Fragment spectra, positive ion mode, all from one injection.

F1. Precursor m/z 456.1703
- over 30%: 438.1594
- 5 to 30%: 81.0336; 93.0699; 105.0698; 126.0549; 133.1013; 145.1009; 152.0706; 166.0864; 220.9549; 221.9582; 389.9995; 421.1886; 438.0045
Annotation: Mass differences fit H2O to 438.1594. Small ions: 152.0706 C8H10NO2+, 126.0549 C6H8NO2+, 105.0698 C8H9+, 93.0699 C7H9+, 81.0336 C5H5O+. Candidate ion formulas, none certain: C30H22N3O2+ (67% of fragment height). The first would be C30H21N3O2 as [M+H]+. Retention 334 s.

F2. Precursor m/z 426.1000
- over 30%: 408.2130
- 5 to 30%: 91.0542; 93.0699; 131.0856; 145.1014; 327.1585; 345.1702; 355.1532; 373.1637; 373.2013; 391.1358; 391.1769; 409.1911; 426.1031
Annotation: Small ions: 131.0856 C10H11+, 93.0699 C7H9+, 91.0542 C7H7+. Retention 341 s.

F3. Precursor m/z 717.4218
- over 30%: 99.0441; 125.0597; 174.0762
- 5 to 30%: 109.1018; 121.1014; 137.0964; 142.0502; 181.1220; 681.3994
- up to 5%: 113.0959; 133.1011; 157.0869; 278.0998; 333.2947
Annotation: Small ions: 174.0762 C7H12NO4+, 142.0502 C6H8NO3+, 137.0964 C9H13O+, 125.0597 C7H9O2+, 99.0441 C5H7O2+. Retention 345 s.

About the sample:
Source given for the study: environmental samples
Mass spectrometer: Q Exactive
Extract: solid phase extraction (PPL), methanol
Material: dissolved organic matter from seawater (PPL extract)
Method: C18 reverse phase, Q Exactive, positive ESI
Data set: Lab ETNP 2017 and 2018
